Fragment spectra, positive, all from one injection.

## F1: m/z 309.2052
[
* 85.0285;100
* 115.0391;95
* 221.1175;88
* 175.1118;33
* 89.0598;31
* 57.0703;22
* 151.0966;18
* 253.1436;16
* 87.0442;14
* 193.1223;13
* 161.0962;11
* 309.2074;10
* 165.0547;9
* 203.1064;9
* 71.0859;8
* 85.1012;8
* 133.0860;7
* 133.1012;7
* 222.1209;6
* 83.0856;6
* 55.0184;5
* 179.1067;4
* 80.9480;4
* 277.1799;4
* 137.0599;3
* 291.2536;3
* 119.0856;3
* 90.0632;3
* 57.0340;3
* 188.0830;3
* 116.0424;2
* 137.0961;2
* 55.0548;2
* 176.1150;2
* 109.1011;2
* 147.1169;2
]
C18H29O4+; most likely C18H28O4 as [M+H]+. No structure assigned. (p = 0.82). It comes off at 263 s.
Peaks:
m/z 55.0184 C3H3O+
m/z 57.0703 C4H9+
m/z 71.0859 C5H11+
m/z 83.0856 C6H11+
m/z 85.0285 C4H5O2+
m/z 85.1012 C6H13+
m/z 87.0442 C4H7O2+
m/z 115.0391 C5H7O3+
m/z 133.1012 C10H13+
m/z 151.0966 C6H15O4+
m/z 161.0962 C11H13O+
m/z 165.0547 C9H9O3+
m/z 175.1118 C12H15O+
m/z 179.1067 C11H15O2+
m/z 193.1223 C12H17O2+
m/z 221.1175 C13H17O3+ (C5H12O lost)
m/z 253.1436 C14H21O4+ (C4H8 lost)
m/z 309.2074 C18H29O4+ (precursor)

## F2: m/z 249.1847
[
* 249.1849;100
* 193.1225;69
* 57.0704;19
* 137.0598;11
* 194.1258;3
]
Likely 3',5'-Bis(tert-butyl)-4'-hydroxyacetophenone, CC(=O)c1cc(C(C)(C)C)c(O)c(C(C)(C)C)c1 (C16H24O2, [M+H]+). (p = 0.76). It comes off at 264 s.
Peaks:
m/z 57.0704 C4H9+
m/z 137.0598 C8H9O2+
m/z 193.1225 C12H17O2+ (C4H8 lost)
m/z 249.1849 C16H25O2+ (precursor)
Ranked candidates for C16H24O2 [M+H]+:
3',5'-Bis(tert-butyl)-4'-hydroxyacetophenone, CC(=O)c1cc(C(C)(C)C)c(O)c(C(C)(C)C)c1 (0.76)
1-(3,5-ditert-butyl-2-hydroxyphenyl)ethanone, CC(=O)c1cc(C(C)(C)C)cc(C(C)(C)C)c1O (0.03)
7-tert-butyl-2,2,8-trimethyl-3,4-dihydrochromen-6-ol, Cc1c2c(cc(O)c1C(C)(C)C)CCC(C)(C)O2 (0.03)
something else (0.18)

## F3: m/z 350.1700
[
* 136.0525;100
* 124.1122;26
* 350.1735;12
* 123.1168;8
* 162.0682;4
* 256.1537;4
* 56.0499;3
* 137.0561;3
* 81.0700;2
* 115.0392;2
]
Small ions: 124.1122 C8H14N+, 123.1168 C9H15+. Formula candidates: C13H30NNaO6P+ 0.19; C17H24N3O5+ 0.10. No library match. It comes off at 264 s.

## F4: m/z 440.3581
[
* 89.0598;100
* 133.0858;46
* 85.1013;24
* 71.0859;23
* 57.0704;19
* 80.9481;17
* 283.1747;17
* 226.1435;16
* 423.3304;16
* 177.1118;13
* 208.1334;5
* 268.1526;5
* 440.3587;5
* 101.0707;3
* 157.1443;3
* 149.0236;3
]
Tentatively CCCCCCCCCCOCCOCCOCCOCCOCCOCCO or a related isomer (C22H46O7, [M+NH4]+). Class: Organooxygen compounds. (p = 0.61). It comes off at 264 s.
Peaks:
m/z 57.0704 C4H9+
m/z 71.0859 C5H11+
m/z 85.1013 C6H13+
m/z 89.0598 C4H9O2+
m/z 133.0858 C6H13O3+
m/z 177.1118 C8H17O4+
m/z 208.1334 C12H18NO2+
m/z 226.1435 C12H20NO3+
m/z 283.1747 C12H27O7+
m/z 423.3304 C22H47O7+ (NH3 lost)
m/z 440.3587 C22H50NO7+ (precursor)
Ranked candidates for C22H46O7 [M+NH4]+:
CCCCCCCCCCOCCOCCOCCOCCOCCOCCO (0.61)
CC(C)CCCCCCCOCCOCCOCCOCCOCCOCCO (0.06)
something else (0.33)

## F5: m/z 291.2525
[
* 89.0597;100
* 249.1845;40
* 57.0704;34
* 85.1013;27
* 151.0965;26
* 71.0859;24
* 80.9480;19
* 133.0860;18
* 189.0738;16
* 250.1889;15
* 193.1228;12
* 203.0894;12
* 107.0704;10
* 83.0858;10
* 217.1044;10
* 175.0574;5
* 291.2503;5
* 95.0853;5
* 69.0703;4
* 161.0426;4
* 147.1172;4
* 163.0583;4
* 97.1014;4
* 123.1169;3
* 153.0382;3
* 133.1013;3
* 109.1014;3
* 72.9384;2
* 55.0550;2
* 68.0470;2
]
Tentatively 2-[2-(2-decoxyethoxy)ethoxy]ethanol, CCCCCCCCCCOCCOCCOCCO or a related isomer (C16H34O4, [M+H]+). (p = 0.63). It comes off at 265 s.
Peaks:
m/z 57.0704 C4H9+
m/z 69.0703 C5H9+
m/z 71.0859 C5H11+
m/z 83.0858 C6H11+
m/z 85.1013 C6H13+
m/z 95.0853 C7H11+
m/z 107.0704 C4H11O3+
m/z 151.0965 C6H15O4+
m/z 291.2503 C16H35O4+ (precursor)
Ranked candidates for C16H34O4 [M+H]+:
2-[2-(2-decoxyethoxy)ethoxy]ethanol, CCCCCCCCCCOCCOCCOCCO (0.63)
something else (0.37)

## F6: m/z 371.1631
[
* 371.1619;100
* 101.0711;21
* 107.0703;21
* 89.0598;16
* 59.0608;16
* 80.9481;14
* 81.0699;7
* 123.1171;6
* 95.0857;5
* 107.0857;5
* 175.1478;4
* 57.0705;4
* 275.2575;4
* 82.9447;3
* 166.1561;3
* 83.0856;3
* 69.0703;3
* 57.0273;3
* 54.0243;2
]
Small ions: 123.1171 C9H15+, 107.0857 C8H11+, 107.0703 C4H11O3+, 101.0711 C4H9N2O+, 95.0857 C7H11+, 89.0598 C4H9O2+, 83.0856 C6H11+, 81.0699 C6H9+, 69.0703 C5H9+, 59.0608 C2H7N2+, 57.0705 C4H9+. Often a marker: 89.0598 (polyethylene glycol unit); isomers are possible. Formula candidates: C17H27N2O5S+ 0.23. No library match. It comes off at 265 s.

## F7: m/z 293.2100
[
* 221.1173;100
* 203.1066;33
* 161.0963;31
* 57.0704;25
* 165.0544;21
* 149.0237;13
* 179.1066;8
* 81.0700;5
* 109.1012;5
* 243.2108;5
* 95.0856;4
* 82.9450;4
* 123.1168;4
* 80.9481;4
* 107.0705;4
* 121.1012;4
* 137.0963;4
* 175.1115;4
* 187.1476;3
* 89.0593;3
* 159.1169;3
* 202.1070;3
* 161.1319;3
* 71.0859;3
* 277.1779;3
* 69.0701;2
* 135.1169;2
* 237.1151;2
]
Tentative composition C18H29O3+. This scan alone may not settle the call. (p = 0.85). It comes off at 265 s.
Peaks:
m/z 57.0704 C4H9+
m/z 81.0700 C6H9+
m/z 95.0856 C7H11+
m/z 107.0705 C4H11O3+
m/z 109.1012 C8H13+
m/z 121.1012 C9H13+
m/z 123.1168 C9H15+
m/z 161.0963 C11H13O+
m/z 165.0544 C9H9O3+
m/z 179.1066 C11H15O2+
m/z 221.1173 C13H17O3+ (C5H12 lost)

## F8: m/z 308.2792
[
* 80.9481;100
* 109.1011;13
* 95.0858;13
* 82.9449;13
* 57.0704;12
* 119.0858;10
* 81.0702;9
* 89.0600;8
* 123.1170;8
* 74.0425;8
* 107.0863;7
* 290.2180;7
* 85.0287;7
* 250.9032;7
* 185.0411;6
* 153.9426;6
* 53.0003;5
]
The ion is C16H38NO4+. Another ion of the same compound would help confirm this. It comes off at 266 s.

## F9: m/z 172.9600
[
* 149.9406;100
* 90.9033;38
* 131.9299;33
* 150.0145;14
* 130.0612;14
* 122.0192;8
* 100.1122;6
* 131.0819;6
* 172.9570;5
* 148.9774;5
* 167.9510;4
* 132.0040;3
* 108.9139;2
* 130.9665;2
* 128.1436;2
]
Reads as inorganic or metal-containing ion. (p = 0.80). It comes off at 266 s.

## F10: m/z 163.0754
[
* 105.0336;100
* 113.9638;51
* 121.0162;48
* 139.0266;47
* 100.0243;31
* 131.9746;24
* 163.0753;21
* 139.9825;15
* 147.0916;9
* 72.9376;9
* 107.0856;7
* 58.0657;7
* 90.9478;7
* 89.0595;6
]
C10H11O2+; most likely C10H10O2 as [M+H]+. No structure assigned. It comes off at 267 s.

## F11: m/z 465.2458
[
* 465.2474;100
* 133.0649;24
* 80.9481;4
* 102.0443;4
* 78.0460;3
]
C23H38NaO8+; most likely C23H38O8 as [M+Na]+. No structure assigned. Another ion of the same compound would help confirm this. (p = 0.82). It comes off at 267 s.
Peaks:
m/z 78.0460 C6H6+•
m/z 133.0649 C9H9O+
m/z 465.2474 C23H38NaO8+ (precursor)

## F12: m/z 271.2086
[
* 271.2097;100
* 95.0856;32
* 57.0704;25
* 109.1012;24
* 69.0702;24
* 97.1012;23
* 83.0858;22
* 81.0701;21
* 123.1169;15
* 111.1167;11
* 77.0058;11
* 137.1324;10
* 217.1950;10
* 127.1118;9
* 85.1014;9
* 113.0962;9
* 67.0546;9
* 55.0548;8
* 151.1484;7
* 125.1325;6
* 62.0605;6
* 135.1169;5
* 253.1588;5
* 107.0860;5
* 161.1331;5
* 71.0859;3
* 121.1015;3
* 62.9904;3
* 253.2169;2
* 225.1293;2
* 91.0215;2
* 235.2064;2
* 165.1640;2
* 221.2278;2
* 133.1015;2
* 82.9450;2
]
C16H31OS+; most likely C16H30OS as [M+H]+. No structure assigned. This scan alone may not settle the call. (p = 0.81). It comes off at 268 s.
Peaks:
m/z 55.0548 C4H7+
m/z 57.0704 C4H9+
m/z 62.9904 CH3OS+
m/z 67.0546 C5H7+
m/z 69.0702 C5H9+
m/z 71.0859 C5H11+
m/z 77.0058 C2H5OS+
m/z 81.0701 C6H9+
m/z 83.0858 C6H11+
m/z 85.1014 C6H13+
m/z 91.0215 C3H7OS+
m/z 95.0856 C7H11+
m/z 97.1012 C7H13+
m/z 107.0860 C8H11+
m/z 109.1012 C8H13+
m/z 111.1167 C8H15+
m/z 113.0962 C7H13O+
m/z 121.1015 C9H13+
m/z 123.1169 C9H15+
m/z 125.1325 C9H17+
m/z 127.1118 C8H15O+
m/z 133.1015 C10H13+
m/z 135.1169 C10H15+
m/z 137.1324 C10H17+
m/z 151.1484 C11H19+
m/z 165.1640 C12H21+
m/z 217.1950 C16H25+ (H6OS lost)
m/z 221.2278 C16H29+ (H2OS lost)
m/z 235.2064 C16H27O+ (H4S lost)
m/z 271.2097 C16H31OS+ (precursor)

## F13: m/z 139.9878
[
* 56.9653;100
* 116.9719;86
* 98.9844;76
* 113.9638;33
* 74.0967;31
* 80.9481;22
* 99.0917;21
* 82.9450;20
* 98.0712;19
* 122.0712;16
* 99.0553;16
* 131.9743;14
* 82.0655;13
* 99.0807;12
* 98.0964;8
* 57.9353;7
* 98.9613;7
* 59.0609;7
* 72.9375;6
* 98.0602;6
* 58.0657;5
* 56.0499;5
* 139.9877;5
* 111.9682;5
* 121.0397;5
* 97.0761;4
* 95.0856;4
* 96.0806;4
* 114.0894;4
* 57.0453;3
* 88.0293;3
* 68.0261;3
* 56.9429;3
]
Reads as inorganic or metal-containing ion. This scan alone may not settle the call. (p = 0.78). It comes off at 268 s.

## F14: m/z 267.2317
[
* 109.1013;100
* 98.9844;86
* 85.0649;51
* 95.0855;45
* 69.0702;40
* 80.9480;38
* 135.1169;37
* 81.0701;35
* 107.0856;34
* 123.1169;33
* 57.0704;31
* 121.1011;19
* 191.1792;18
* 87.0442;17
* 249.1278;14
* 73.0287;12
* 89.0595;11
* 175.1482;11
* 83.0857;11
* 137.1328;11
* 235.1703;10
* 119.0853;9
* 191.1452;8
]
C17H31O2+; most likely C17H30O2 as [M+H]+. No structure assigned. (p = 0.77). It comes off at 269 s.
Peaks:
m/z 57.0704 C4H9+
m/z 69.0702 C5H9+
m/z 73.0287 C3H5O2+
m/z 81.0701 C6H9+
m/z 83.0857 C6H11+
m/z 85.0649 C5H9O+
m/z 87.0442 C4H7O2+
m/z 95.0855 C7H11+
m/z 107.0856 C8H11+
m/z 109.1013 C8H13+
m/z 119.0853 C9H11+
m/z 121.1011 C9H13+
m/z 123.1169 C9H15+
m/z 135.1169 C10H15+
m/z 137.1328 C10H17+
m/z 191.1792 C14H23+ (C3H8O2 lost)

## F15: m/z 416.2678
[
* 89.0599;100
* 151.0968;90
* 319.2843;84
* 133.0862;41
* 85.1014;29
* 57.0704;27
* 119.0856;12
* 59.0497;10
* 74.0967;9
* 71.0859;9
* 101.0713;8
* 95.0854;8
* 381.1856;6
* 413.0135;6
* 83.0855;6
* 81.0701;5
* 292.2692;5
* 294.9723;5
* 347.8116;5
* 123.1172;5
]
Tentatively 2-[2-(2-dodecoxyethoxy)ethoxy]ethyl hydrogen sulfate, CCCCCCCCCCCCOCCOCCOCCOS(=O)(=O)O or a related isomer (C18H38O7S, [M+NH4]+). Class: Organic sulfuric acids and derivatives. (p = 0.67). It comes off at 271 s.
Peaks:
m/z 57.0704 C4H9+
m/z 59.0497 C3H7O+
m/z 71.0859 C5H11+
m/z 81.0701 C6H9+
m/z 83.0855 C6H11+
m/z 85.1014 C6H13+
m/z 89.0599 C4H9O2+
m/z 95.0854 C7H11+
m/z 119.0856 C9H11+
m/z 123.1172 C9H15+
m/z 133.0862 C6H13O3+
m/z 151.0968 C6H15O4+
m/z 319.2843 C18H39O4+ (H3NO3S lost)
Ranked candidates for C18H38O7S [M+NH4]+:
2-[2-(2-dodecoxyethoxy)ethoxy]ethyl hydrogen sulfate, CCCCCCCCCCCCOCCOCCOCCOS(=O)(=O)O (0.67)
something else (0.33)

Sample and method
Source given for the study: environmental samples
Instrument: Q Exactive
Preparation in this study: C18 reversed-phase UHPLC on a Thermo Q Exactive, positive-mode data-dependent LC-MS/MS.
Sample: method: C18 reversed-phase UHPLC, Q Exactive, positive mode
Dataset: EMP 500 Metabolomics
Keywords: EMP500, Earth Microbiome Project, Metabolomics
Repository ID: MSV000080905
